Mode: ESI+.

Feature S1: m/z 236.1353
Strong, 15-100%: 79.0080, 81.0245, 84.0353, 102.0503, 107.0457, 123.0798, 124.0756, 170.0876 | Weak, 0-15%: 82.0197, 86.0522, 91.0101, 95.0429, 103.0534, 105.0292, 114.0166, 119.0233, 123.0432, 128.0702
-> Fragments with one fitting formula: 128.0702 C6H10NO2+, 124.0756 C7H10NO+. Formula: undetermined. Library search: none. Elutes at 2.1 min.

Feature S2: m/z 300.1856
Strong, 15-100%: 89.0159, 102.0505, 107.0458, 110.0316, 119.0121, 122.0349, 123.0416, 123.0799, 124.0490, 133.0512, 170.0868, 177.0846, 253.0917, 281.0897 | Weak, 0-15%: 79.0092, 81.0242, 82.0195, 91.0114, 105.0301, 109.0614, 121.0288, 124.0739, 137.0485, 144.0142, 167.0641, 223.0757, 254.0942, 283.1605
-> Formula: undetermined. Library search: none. Elutes at 2.2 min.

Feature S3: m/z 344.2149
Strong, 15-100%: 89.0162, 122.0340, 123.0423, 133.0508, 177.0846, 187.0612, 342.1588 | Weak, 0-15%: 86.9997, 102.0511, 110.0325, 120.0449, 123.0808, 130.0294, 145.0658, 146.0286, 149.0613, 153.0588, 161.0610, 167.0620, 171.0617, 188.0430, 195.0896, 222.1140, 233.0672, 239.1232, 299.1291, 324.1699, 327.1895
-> Fragments with one fitting formula: 133.0508 C6H5N4+, 123.0808 C8H11O+. Formula: undetermined. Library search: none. Elutes at 2.2 min.

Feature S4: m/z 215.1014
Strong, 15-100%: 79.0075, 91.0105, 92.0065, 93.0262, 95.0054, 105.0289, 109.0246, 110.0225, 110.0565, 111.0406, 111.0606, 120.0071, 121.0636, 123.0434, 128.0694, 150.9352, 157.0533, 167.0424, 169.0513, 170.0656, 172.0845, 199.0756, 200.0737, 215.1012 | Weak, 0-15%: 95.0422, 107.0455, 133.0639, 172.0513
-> Formula: undetermined. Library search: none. Elutes at 2.3 min.

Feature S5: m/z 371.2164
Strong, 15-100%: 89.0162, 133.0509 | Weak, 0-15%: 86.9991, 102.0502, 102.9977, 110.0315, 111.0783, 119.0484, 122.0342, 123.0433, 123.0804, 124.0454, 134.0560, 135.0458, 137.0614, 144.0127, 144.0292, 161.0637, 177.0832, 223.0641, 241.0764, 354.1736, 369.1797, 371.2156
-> Fragments with one fitting formula: 133.0509 C6H5N4+, 123.0804 C8H11O+. Formula: undetermined. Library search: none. Elutes at 2.3 min.

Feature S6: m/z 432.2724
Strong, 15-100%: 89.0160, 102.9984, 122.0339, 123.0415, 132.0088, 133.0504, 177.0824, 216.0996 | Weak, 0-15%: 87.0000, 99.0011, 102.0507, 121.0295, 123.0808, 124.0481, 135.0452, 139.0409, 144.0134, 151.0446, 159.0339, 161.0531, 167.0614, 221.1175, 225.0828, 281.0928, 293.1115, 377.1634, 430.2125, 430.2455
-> Fragments with one fitting formula: 133.0504 C6H5N4+, 123.0808 C8H11O+. Formula: undetermined. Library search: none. Elutes at 2.4 min.

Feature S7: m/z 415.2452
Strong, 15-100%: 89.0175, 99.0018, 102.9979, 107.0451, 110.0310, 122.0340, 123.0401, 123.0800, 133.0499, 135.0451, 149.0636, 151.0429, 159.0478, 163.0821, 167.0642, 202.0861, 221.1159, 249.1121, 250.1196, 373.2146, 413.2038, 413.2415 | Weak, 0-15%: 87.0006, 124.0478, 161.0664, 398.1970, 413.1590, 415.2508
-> Fragments with one fitting formula: 133.0499 C5H9O4+, 123.0800 C8H11O+. Formula: undetermined. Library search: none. Elutes at 2.4 min.

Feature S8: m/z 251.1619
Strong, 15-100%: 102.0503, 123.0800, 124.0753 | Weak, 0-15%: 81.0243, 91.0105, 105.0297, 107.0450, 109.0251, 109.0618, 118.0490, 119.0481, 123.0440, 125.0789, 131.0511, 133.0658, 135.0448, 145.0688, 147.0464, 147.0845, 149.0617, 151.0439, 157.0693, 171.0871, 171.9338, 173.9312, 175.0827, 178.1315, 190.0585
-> Fragments with one fitting formula: 123.0800 C8H11O+. Formula: undetermined. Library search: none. Elutes at 2.5 min.

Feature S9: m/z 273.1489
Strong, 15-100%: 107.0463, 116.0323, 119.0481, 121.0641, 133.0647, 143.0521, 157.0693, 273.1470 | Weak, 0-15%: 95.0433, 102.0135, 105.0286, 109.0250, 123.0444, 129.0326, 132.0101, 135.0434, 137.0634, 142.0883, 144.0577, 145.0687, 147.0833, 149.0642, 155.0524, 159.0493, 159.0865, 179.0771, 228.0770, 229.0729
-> Tentative composition C17H21O3+. Elutes at 2.5 min.

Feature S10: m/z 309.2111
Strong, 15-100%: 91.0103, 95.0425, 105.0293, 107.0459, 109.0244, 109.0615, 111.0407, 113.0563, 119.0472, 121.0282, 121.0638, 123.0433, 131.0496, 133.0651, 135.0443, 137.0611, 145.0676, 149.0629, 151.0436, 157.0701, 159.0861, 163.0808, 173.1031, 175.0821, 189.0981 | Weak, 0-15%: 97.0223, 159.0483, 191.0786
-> Formula: undetermined. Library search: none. Elutes at 2.7 min.

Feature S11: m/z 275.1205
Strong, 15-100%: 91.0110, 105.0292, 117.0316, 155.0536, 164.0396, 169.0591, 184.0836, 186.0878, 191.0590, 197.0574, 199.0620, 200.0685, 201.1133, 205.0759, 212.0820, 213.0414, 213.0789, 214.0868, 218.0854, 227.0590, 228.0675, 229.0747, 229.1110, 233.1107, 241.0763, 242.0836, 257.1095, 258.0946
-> Neutral losses: NH3 to 258.0946, H2O to 257.1095. Formula: undetermined. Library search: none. Elutes at 2.7 min.

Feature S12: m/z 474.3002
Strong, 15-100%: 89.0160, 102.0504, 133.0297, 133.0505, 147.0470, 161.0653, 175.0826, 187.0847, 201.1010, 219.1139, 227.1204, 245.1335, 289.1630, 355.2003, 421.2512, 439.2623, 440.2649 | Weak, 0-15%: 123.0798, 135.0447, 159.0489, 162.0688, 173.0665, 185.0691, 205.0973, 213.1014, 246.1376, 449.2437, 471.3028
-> Neutral losses: H2O + NH3 to 439.2623. Fragments with one fitting formula: 133.0505 C6H5N4+. Formula: undetermined. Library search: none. Elutes at 2.7 min.

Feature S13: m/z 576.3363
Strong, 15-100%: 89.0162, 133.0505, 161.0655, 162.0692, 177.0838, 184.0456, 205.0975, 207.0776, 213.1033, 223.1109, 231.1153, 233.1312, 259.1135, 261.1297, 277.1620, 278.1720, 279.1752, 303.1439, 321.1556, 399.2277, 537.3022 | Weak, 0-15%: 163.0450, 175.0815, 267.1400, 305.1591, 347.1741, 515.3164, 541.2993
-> Neutral losses: H2O + NH3 to 541.2993. Fragments with one fitting formula: 133.0505 C6H5N4+. Formula: undetermined. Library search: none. Elutes at 2.8 min.

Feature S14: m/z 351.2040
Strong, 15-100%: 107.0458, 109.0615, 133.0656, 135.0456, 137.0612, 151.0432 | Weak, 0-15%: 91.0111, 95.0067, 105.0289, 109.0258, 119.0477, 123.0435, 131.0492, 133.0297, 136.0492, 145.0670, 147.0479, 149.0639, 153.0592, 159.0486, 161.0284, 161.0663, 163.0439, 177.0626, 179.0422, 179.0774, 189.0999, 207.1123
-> Formula: undetermined. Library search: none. Elutes at 2.8 min.

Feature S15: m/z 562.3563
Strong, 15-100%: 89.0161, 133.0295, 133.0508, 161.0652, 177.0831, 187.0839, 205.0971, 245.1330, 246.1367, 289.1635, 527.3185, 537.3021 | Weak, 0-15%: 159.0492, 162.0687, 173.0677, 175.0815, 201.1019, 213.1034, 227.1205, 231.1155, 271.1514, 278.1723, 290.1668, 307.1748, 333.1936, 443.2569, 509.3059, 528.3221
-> Neutral losses: H2O + NH3 to 527.3185. Fragments with one fitting formula: 133.0508 C6H5N4+. Formula: undetermined. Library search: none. Elutes at 2.8 min.

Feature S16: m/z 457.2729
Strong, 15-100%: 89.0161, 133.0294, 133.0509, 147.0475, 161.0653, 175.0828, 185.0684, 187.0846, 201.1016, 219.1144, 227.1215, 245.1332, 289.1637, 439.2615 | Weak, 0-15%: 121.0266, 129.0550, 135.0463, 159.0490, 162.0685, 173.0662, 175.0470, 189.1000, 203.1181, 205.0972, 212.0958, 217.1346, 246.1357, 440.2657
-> Neutral losses: H2O to 439.2615. Fragments with one fitting formula: 133.0509 C6H5N4+, 129.0550 C6H9O3+. Formula: undetermined. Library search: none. Elutes at 2.8 min.

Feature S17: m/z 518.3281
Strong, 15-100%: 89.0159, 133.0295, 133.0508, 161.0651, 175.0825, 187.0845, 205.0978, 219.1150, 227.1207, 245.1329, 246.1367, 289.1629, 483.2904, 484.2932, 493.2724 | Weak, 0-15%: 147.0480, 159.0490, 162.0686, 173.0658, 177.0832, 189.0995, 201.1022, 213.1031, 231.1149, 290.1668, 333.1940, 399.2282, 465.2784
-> Neutral losses: H2O + NH3 to 483.2904. Fragments with one fitting formula: 133.0508 C6H5N4+. Formula: undetermined. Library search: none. Elutes at 2.8 min.

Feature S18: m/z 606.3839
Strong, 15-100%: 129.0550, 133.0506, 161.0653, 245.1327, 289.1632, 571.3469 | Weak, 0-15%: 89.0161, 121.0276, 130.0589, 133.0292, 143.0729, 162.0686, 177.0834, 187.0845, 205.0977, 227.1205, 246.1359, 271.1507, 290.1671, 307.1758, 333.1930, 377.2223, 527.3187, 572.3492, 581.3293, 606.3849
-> Neutral losses: H2O + NH3 to 571.3469. Fragments with one fitting formula: 133.0506 C6H5N4+, 129.0550 C6H9O3+. Formula: undetermined. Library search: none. Elutes at 2.9 min.

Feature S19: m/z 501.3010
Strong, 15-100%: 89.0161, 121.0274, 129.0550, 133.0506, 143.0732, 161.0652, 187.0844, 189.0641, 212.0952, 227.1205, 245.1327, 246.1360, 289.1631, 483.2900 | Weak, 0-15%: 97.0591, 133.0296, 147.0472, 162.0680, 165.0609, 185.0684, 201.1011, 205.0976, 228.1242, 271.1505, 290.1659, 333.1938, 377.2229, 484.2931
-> Neutral losses: H2O to 483.2900. Fragments with one fitting formula: 133.0506 C6H5N4+, 129.0550 C6H9O3+. Formula: undetermined. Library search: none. Elutes at 2.9 min.

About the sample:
Sample origin: Pseudo-nitzschia multistriata
Acquired on: impact HD
Study design: and exo-metabolomes of different Pseudo-nitzschia multistriata diatom strains were profiled by LC-MS/MS. Cell pellets (endometabolome) and culture medium extracts (exometabolome) from many strains were analysed, together with medium blanks and QC runs.
Material: culture supernatant (exometabolome)
Extract: methanol; C18 solid phase extraction
Data set: Pseudo-nitzschia multistriata
Tags: Pseudo-nitzschia, Natural Products, Endometabolome, Exometabolome
Accession: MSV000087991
